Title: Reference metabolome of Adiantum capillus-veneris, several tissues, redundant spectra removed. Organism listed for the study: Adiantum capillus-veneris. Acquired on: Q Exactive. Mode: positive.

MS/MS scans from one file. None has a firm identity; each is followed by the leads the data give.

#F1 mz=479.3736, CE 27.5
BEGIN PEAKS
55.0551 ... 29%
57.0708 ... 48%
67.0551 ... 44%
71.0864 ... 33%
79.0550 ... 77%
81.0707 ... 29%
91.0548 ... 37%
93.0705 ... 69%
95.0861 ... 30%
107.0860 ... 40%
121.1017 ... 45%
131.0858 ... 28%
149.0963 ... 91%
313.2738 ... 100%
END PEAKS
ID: Tentative composition C29H51O5+.

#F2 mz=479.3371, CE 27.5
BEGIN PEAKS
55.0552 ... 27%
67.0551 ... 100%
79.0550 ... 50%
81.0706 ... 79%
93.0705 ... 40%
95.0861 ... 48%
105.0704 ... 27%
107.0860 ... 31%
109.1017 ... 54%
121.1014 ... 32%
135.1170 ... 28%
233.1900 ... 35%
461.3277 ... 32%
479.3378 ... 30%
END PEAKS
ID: Mass differences fit H2O to 461.3277. Tentative composition C28H47O6+.

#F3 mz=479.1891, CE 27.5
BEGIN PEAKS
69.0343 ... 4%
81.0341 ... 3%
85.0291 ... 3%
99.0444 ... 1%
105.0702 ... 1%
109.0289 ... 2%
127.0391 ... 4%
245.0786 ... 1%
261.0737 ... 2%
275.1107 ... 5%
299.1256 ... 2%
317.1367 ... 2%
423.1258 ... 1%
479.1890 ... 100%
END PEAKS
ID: Mass differences fit C6H10O5 to 317.1367, C6H12O6 to 299.1256. Tentative composition C22H32NaO10+.

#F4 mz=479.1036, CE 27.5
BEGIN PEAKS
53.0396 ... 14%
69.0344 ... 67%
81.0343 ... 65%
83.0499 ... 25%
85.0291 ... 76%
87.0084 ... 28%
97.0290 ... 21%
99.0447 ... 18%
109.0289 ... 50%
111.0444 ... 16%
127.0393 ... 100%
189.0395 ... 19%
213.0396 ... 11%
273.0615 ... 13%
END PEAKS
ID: Likely formula C18H22O15 ([M+H]+, ion C18H23O15+).

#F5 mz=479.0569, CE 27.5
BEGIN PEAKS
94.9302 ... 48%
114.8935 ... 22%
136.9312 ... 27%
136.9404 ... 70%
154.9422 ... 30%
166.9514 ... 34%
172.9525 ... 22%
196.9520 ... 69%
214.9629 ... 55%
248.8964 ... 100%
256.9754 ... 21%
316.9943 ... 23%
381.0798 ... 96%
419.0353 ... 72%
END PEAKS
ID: Likely inorganic or metal-containing ion.

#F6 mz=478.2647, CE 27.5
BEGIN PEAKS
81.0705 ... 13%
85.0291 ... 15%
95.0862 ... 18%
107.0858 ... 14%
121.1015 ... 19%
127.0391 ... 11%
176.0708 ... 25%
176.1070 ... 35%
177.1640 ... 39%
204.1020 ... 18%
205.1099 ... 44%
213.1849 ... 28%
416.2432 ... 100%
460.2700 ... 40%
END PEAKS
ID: Ion formula C22H40NO10+; adduct and structure open.

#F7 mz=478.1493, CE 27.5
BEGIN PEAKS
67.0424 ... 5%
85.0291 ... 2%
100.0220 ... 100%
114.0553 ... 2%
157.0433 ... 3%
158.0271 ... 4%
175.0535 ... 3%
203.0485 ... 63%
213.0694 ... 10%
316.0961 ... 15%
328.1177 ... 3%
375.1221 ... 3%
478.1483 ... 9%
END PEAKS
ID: Mass differences fit C6H10O5 to 316.0961. Formula candidates: C18H28N3O10S+ (90% of fragment height).

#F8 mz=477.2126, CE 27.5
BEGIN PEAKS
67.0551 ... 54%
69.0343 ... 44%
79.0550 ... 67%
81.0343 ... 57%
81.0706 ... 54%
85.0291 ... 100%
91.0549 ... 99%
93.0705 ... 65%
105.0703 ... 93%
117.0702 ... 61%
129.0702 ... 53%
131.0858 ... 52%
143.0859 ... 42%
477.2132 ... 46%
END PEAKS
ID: Tentative composition C25H33O9+.

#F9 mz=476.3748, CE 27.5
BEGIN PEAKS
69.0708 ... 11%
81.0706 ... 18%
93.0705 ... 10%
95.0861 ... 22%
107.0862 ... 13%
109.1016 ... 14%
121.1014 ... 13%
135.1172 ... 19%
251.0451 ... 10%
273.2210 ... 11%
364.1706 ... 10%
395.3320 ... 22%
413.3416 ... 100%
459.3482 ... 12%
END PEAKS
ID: Mass differences fit NH3 to 459.3482. Tentative composition C29H50NO4+.

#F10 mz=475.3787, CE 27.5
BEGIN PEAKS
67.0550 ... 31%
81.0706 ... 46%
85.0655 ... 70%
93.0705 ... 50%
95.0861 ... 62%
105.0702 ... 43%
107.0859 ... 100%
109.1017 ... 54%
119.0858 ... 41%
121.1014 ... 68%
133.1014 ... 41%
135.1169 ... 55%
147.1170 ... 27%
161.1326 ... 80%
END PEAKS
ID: Likely formula C30H50O4 ([M+H]+, ion C30H51O4+). Likely class: Prenol lipids.

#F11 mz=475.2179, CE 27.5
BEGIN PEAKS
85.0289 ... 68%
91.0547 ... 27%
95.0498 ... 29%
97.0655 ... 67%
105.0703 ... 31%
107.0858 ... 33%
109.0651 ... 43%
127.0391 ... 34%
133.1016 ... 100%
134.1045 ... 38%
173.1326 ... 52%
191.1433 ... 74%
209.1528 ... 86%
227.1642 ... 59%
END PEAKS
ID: Likely formula C22H34O11 ([M+H]+, ion C22H35O11+).

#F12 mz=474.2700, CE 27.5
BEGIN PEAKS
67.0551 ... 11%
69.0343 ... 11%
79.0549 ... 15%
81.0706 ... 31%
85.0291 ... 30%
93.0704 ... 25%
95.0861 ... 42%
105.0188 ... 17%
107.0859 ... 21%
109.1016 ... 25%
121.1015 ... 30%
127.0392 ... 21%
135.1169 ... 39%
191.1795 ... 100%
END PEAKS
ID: Tentative composition C23H40NO9+.

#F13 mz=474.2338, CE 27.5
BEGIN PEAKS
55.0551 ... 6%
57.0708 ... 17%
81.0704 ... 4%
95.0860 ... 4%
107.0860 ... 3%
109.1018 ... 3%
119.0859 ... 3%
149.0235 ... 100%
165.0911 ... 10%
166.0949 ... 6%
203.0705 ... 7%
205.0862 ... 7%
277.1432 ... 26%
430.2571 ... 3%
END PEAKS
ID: Likely formula C22H32O10 ([M+NH4]+, ion C22H36NO10+).

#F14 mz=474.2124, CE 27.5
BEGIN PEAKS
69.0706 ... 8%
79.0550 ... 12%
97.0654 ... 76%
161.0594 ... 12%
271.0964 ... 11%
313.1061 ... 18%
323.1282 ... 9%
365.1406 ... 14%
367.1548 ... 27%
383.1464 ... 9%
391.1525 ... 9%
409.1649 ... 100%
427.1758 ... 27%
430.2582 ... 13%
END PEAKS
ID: Tentative composition C25H32NO8+.

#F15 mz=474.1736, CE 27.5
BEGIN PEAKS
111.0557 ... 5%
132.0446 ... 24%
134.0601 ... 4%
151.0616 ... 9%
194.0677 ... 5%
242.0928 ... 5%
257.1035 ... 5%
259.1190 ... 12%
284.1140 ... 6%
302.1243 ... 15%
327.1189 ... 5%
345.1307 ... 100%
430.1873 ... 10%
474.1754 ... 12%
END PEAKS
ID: Mass differences fit C5H7NO3 to 345.1307. [M+H]+ of C20H23N7O7, probably Folinic acid, Nc1nc(=O)c2c([nH]1)NCC(CNc1ccc(C(=O)NC(CCC(=O)O)C(=O)O)cc1)N2C=O.
Chance of each structure for C20H23N7O7 [M+H]+: 71% Folinic acid, Nc1nc(=O)c2c([nH]1)NCC(CNc1ccc(C(=O)NC(CCC(=O)O)C(=O)O)cc1)N2C=O | 29% not listed

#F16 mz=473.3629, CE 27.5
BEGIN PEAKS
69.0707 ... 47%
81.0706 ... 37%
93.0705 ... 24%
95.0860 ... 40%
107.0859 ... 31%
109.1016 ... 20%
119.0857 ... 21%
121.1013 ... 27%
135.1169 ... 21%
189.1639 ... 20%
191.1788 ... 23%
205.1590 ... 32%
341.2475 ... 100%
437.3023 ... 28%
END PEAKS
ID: Tentatively Corosolic acid, CC1CCC2(C(=O)O)CCC3(C)C(=CCC4C5(C)CC(O)C(O)C(C)(C)C5CCC43C)C2C1C or a related isomer (C30H48O4, [M+H]+). Likely class: Prenol lipids.
Chance of each structure for C30H48O4 [M+H]+: 30% Maslinic acid, CC1(C)CCC2(C(=O)O)CCC3(C)C(=CCC4C5(C)CC(O)C(O)C(C)(C)C5CCC43C)C2C1 | 13% Corosolic acid, CC1CCC2(C(=O)O)CCC3(C)C(=CCC4C5(C)CC(O)C(O)C(C)(C)C5CCC43C)C2C1C | 7% Pomolic acid, CC1CCC2(C(=O)O)CCC3(C)C(=CCC4C5(C)CCC(O)C(C)(C)C5CCC43C)C2C1(C)O | 6% mesembryanthemoidigenic acid, CC1(CO)CCC2(C(=O)O)CCC3(C)C(=CCC4C5(C)CCC(O)C(C)(C)C5CCC43C)C2C1 | 5% Echinocystic acid, CC1(C)CCC2(C(=O)O)C(O)CC3(C)C(=CCC4C5(C)CCC(O)C(C)(C)C5CCC43C)C2C1 | 39% not listed

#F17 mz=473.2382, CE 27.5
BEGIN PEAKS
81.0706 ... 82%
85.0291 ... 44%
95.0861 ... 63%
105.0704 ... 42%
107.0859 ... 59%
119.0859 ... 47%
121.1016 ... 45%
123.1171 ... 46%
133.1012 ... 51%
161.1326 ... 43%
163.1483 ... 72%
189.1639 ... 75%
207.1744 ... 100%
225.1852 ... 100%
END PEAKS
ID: Tentative composition C23H37O10+.

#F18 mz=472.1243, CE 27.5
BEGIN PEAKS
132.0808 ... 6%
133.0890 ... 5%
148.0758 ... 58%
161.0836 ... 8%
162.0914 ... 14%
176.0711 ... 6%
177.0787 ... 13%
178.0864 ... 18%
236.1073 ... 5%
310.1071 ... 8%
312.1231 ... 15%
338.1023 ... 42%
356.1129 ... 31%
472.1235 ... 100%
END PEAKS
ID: Fragments with one fitting formula: 162.0914 C10H12NO+, 148.0758 C9H10NO+, 132.0808 C9H10N+. Formula candidates: C23H22NO10+ (90% of fragment height).

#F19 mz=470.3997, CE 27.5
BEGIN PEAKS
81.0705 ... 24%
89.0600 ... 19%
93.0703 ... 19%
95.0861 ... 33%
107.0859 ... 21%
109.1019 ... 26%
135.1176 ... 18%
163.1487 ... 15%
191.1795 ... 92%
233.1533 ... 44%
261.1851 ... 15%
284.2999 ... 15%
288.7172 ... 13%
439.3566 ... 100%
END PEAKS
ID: Ion formula C31H52NO2+; adduct and structure open. Likely class: Prenol lipids.
Chance of each structure for C31H51NO2 [M+H]+: 6% COC(=O)C12CCC(C)(C)CC1C1=CCC3C4(C)CCC(N)C(C)(C)C4CCC3(C)C1(C)CC2 | 4% CNC1CCC2(C)C(CCC3(C)C2CC=C2C4CC(C)(C)CCC4(C(=O)O)CCC23C)C1(C)C (in silico) | 3% C=C(C)C1CCC2(C(=O)O)CCC3(C)C(CCC4C5(C)CCC(NC)C(C)(C)C5CCC43C)C12 (in silico) | 87% not listed

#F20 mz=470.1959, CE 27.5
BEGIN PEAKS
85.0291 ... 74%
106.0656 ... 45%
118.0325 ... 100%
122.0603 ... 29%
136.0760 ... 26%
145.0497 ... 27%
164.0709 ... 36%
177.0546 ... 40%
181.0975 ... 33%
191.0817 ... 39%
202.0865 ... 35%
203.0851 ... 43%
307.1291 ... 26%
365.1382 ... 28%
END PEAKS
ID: Fragments with one fitting formula: 145.0497 C6H9O4+, 136.0760 C8H10NO+, 122.0603 C7H8NO+, 106.0656 C7H8N+, 85.0291 C4H5O2+. Formula candidates: C21H32N3O7S+ (96% of fragment height).

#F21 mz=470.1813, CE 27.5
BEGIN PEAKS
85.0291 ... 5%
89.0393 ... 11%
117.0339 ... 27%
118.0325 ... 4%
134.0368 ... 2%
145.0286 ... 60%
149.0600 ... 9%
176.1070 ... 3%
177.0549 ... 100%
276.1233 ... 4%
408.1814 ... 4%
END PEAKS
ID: Tentative composition C25H28NO8+.

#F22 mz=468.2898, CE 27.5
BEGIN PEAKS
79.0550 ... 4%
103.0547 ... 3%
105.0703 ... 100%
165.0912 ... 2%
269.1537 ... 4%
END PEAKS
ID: Likely formula C32H34O2 ([M+NH4]+, ion C32H38NO2+).

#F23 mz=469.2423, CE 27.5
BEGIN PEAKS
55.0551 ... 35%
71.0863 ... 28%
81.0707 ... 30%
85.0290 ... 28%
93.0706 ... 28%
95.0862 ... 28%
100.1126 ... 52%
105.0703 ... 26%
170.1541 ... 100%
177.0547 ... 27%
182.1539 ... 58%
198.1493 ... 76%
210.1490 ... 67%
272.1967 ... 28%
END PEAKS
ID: Fragments with one fitting formula: 170.1541 C10H20NO+, 105.0703 C8H9+, 100.1126 C6H14N+, 95.0862 C7H11+, 85.0290 C4H5O2+.

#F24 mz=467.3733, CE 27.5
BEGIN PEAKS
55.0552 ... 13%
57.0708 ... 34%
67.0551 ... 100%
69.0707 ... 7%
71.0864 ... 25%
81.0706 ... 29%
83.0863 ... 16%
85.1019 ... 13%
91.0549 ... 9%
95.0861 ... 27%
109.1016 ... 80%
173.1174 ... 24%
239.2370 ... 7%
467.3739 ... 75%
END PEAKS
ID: Tentative composition C28H51O5+.

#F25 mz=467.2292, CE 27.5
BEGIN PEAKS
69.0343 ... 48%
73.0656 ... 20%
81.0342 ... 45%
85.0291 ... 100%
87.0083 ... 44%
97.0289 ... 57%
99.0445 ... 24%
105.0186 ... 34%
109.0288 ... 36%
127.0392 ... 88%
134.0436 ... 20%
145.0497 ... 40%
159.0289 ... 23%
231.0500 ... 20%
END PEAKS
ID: Fragments with one fitting formula: 127.0392 C6H7O3+, 97.0289 C5H5O2+, 87.0083 C3H3O3+, 85.0291 C4H5O2+, 81.0342 C5H5O+. Formula candidates: C25H31N4O5+ (67% of fragment height).

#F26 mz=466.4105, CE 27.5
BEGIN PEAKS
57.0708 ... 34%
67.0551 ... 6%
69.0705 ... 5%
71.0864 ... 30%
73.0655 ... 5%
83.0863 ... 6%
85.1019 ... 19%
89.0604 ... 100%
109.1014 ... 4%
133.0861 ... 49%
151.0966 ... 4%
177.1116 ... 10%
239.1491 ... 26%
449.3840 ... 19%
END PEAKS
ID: Mass differences fit NH3 to 449.3840. Tentatively CCCCCCCCCCCCCCCOCCOCCOCCOCCOCCO or a related isomer (C25H52O6, [M+NH4]+). Likely class: Organooxygen compounds.
Chance of each structure for C25H52O6 [M+NH4]+: 54% CCCCCCCCCCCCCCCOCCOCCOCCOCCOCCO | 46% not listed

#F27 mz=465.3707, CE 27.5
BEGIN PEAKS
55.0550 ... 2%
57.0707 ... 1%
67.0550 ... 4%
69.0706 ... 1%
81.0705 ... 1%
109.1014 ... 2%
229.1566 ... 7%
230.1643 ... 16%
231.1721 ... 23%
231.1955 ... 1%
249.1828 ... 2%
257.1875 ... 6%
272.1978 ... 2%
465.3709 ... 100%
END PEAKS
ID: Fragments with one fitting formula: 109.1014 C8H13+, 81.0705 C6H9+. Formula candidates: C30H50NaO2+ (57% of fragment height).

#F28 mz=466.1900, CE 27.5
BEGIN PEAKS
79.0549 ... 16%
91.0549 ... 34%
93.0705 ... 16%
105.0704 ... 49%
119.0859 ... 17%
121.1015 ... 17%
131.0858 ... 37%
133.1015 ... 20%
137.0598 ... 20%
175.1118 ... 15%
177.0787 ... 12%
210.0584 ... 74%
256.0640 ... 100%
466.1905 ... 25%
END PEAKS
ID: Tentative composition C23H32NO7S+.

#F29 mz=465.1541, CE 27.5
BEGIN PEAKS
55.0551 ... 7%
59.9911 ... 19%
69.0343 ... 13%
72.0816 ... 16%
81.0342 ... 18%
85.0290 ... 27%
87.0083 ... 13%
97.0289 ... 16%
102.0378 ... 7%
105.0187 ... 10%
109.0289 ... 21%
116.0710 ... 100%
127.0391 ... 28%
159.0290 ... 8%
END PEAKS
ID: Fragments with one fitting formula: 127.0391 C6H7O3+, 116.0710 C5H10NO2+, 109.0289 C6H5O2+, 85.0290 C4H5O2+, 81.0342 C5H5O+. Formula candidates: C18H29N2O10S+ (71% of fragment height).
